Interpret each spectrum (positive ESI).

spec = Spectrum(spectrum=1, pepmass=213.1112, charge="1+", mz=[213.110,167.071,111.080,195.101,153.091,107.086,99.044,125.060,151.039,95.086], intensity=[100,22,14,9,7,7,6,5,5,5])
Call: Mass differences fit H2O to 195.101, C2H4O2 to 153.091. Fragments with one fitting formula: 167.071 C9H11O3+, 111.080 C7H11O+, 107.086 C8H11+, 99.044 C5H7O2+, 95.086 C7H11+. RT = 1.4 min

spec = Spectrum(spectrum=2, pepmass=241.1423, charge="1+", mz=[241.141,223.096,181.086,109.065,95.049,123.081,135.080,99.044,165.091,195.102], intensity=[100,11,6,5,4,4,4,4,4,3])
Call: Fragments with one fitting formula: 109.065 C7H9O+, 99.044 C5H7O2+, 95.049 C6H7O+. RT = 1.5 min

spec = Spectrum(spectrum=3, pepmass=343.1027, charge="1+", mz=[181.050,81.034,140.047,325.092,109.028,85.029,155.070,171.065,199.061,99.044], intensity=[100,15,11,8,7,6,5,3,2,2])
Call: [M+H-H2O]+ of C15H20O10; a weak lead is COc1cc(C(=O)OCC2OC(O)C(O)C(O)C2O)cc(OC)c1O or something close to it. Class: Tannins. RT = 1.5 min.
Peak assignments: 81.034 C5H5O+; 85.029 C4H5O2+; 109.028 C6H5O2+; 140.047 C7H8O3+•; 155.070 C8H11O3+ loss of C7H8O6; 181.050 C9H9O4+ loss of C6H10O5; 325.092 C15H17O8+ loss of H2O
Ranked candidates for C15H20O10 [M+H-H2O]+: COc1cc(C(=O)OCC2OC(O)C(O)C(O)C2O)cc(OC)c1O, p=59%; Benzoic acid + 1O, 2MeO, O-Hex, COc1cc(C(=O)OC2OC(CO)C(O)C(O)C2O)cc(OC)c1O, p=5%; other, p=36%

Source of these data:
MS platform: Q Exactive
Run type: blank
Dataset: Homechem LCMS data
Accession: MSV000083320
